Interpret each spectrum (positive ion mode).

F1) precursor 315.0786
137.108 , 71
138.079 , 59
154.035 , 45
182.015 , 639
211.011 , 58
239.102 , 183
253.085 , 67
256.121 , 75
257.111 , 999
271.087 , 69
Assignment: Ion formula probably C10H16N2NaO8+. This scan alone may not settle the call. Some main peaks are unassigned, so the spectrum may be mixed. Elutes at 1.9 min.

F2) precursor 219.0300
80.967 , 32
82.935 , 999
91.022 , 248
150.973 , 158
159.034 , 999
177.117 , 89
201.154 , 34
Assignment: Likely inorganic or metal-containing ion. This scan alone may not settle the call. Elutes at 1.8 min.

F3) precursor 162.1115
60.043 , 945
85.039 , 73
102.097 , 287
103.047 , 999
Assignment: Ion formula probably C7H16NO3+. This scan alone may not settle the call. Some main peaks are unassigned, so the spectrum may be mixed. Elutes at 1.9 min.

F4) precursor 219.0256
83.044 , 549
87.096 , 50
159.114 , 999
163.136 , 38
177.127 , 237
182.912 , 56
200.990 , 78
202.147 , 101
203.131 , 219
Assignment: Likely inorganic or metal-containing ion. This scan alone may not settle the call. Elutes at 1.9 min.

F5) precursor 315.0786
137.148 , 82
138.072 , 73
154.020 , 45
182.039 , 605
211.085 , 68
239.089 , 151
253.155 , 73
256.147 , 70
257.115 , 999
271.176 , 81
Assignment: Ion formula probably C10H16N2NaO8+. This scan alone may not settle the call. Some main peaks are unassigned, so the spectrum may be mixed. Elutes at 1.9 min.

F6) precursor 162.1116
60.080 , 999 <C3H10N+ loss of C4H6O3>
85.052 , 66
102.104 , 264
103.050 , 989
Assignment: Ion formula probably C7H16NO3+. Elutes at 1.9 min.

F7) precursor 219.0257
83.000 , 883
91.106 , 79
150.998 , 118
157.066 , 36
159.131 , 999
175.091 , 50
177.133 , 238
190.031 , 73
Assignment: Likely inorganic or metal-containing ion. This scan alone may not settle the call. Elutes at 1.8 min.

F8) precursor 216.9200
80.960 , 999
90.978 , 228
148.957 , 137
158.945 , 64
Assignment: Likely inorganic or metal-containing ion. Elutes at 1.8 min.

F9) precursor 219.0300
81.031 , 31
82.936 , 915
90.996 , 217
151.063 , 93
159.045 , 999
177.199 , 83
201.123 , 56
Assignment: Likely inorganic or metal-containing ion. This scan alone may not settle the call. Elutes at 1.8 min.

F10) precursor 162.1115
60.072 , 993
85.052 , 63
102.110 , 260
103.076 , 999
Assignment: Ion formula probably C7H16NO3+. This scan alone may not settle the call. Some main peaks are unassigned, so the spectrum may be mixed. Elutes at 2.0 min.

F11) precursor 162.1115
60.081 , 999 <C3H10N+ loss of C4H6O3>
85.067 , 71
103.092 , 997
Assignment: Ion formula probably C7H16NO3+. Elutes at 2.0 min.

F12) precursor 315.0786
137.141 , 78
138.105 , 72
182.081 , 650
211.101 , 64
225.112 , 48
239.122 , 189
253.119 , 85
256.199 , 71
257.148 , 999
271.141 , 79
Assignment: Ion formula probably C10H16N2NaO8+. This scan alone may not settle the call. Some main peaks are unassigned, so the spectrum may be mixed. Elutes at 1.9 min.

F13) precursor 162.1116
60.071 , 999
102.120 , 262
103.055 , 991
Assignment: Ion formula probably C7H16NO3+. Some main peaks are unassigned, so the spectrum may be mixed. Elutes at 1.9 min.

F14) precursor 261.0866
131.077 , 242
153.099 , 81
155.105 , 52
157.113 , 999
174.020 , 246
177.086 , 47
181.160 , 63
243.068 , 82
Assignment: Ion formula C8H18N2NaO4S+; adduct and structure open. This scan alone may not settle the call. Some main peaks are unassigned, so the spectrum may be mixed. Elutes at 1.8 min.

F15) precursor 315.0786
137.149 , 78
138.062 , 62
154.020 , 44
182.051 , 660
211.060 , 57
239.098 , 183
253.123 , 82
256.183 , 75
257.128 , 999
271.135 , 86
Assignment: Ion formula C10H16N2NaO8+; adduct and structure open. This scan alone may not settle the call. Some main peaks are unassigned, so the spectrum may be mixed. Elutes at 1.9 min.

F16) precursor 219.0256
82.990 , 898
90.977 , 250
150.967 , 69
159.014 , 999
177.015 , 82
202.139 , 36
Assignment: Likely inorganic or metal-containing ion. This scan alone may not settle the call. Elutes at 1.8 min.

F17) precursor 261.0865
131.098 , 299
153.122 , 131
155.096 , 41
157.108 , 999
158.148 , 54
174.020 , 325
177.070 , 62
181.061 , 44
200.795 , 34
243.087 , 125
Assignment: Ion formula C8H18N2NaO4S+; adduct and structure open. This scan alone may not settle the call. Elutes at 1.8 min.

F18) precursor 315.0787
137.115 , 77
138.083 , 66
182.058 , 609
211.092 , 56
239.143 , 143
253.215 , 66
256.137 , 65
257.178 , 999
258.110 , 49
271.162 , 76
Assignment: Ion formula C10H16N2NaO8+; adduct and structure open. This scan alone may not settle the call. Some main peaks are unassigned, so the spectrum may be mixed. Elutes at 2.0 min.

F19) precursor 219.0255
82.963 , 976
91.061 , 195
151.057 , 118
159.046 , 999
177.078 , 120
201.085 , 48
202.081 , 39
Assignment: Likely inorganic or metal-containing ion. This scan alone may not settle the call. Elutes at 1.8 min.

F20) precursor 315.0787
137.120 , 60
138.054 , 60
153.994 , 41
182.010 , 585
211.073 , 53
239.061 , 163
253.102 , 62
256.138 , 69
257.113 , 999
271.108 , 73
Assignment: Ion formula C10H16N2NaO8+; adduct and structure open. This scan alone may not settle the call. Some main peaks are unassigned, so the spectrum may be mixed. Elutes at 1.9 min.

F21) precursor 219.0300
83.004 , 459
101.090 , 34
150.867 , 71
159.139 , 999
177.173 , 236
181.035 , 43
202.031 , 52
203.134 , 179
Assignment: Likely inorganic or metal-containing ion. This scan alone may not settle the call. Elutes at 1.9 min.

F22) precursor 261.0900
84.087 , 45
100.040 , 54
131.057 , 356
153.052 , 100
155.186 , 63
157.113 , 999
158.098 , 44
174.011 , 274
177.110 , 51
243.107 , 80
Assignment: Ion formula C8H18N2NaO4S+; adduct and structure open. This scan alone may not settle the call. Some main peaks are unassigned, so the spectrum may be mixed. Elutes at 1.8 min.

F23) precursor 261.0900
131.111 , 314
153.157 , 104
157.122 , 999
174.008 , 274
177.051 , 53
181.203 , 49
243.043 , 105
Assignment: Ion formula C8H18N2NaO4S+; adduct and structure open. This scan alone may not settle the call. Some main peaks are unassigned, so the spectrum may be mixed. Elutes at 1.8 min.

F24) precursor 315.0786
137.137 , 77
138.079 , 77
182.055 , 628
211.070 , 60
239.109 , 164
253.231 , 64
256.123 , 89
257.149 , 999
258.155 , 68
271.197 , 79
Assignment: Ion formula probably C10H16N2NaO8+. This scan alone may not settle the call. Some main peaks are unassigned, so the spectrum may be mixed. Elutes at 2.0 min.

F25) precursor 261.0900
131.096 , 319
153.124 , 124
157.133 , 999 <C8H17N2O+ loss of HNaO3S>
158.133 , 75
173.970 , 305
177.120 , 60
200.898 , 53
203.028 , 55
225.024 , 58
243.092 , 77
Assignment: [M+Na]+ of C8H18N2O4S, probably 4-(2-Hydroxyethyl)-1-piperazineethanesulfonic acid, O=S(=O)(O)CCN1CCN(CCO)CC1. Class: Diazinanes. This scan alone may not settle the call. Elutes at 1.9 min.
Chance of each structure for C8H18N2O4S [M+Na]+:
84% 4-(2-Hydroxyethyl)-1-piperazineethanesulfonic acid, O=S(=O)(O)CCN1CCN(CCO)CC1
16% other

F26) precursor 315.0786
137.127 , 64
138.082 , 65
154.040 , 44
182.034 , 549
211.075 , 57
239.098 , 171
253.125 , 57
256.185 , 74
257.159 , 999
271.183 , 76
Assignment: Ion formula probably C10H16N2NaO8+. This scan alone may not settle the call. Some main peaks are unassigned, so the spectrum may be mixed. Elutes at 1.9 min.

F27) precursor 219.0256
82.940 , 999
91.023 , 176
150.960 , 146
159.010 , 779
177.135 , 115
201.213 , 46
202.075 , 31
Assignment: Likely inorganic or metal-containing ion. This scan alone may not settle the call. Elutes at 1.8 min.

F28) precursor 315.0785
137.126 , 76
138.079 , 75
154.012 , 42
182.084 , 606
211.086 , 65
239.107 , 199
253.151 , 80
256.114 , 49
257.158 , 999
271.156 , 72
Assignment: Ion formula probably C10H16N2NaO8+. This scan alone may not settle the call. Some main peaks are unassigned, so the spectrum may be mixed. Elutes at 2.0 min.

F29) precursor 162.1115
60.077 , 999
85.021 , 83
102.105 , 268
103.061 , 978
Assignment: Ion formula probably C7H16NO3+. This scan alone may not settle the call. Elutes at 2.0 min.

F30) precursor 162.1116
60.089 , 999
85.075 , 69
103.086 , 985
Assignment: Ion formula C7H16NO3+; adduct and structure open. This scan alone may not settle the call. Some main peaks are unassigned, so the spectrum may be mixed. Elutes at 1.9 min.

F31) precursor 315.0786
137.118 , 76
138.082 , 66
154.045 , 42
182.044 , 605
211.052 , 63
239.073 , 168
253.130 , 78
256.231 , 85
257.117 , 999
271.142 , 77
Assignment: Ion formula probably C10H16N2NaO8+. Some main peaks are unassigned, so the spectrum may be mixed. Elutes at 1.9 min.

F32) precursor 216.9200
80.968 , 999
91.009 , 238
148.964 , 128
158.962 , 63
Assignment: Likely inorganic or metal-containing ion. This scan alone may not settle the call. Elutes at 1.8 min.

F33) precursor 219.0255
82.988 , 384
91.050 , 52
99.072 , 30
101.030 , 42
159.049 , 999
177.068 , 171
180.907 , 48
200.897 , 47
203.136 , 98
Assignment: Likely inorganic or metal-containing ion. This scan alone may not settle the call. Elutes at 1.9 min.

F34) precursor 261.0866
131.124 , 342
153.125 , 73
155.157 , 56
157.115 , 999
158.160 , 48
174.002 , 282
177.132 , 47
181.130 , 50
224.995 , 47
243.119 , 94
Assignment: Ion formula C8H18N2NaO4S+; adduct and structure open. This scan alone may not settle the call. Elutes at 1.8 min.

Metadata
Sample origin: Homo sapiens
Mass spectrometer: LTQ Orbitrap Velos (Thermo Scientific)
Study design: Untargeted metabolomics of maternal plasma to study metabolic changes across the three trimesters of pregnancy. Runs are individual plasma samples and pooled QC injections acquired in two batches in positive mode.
Material: maternal plasma
Study: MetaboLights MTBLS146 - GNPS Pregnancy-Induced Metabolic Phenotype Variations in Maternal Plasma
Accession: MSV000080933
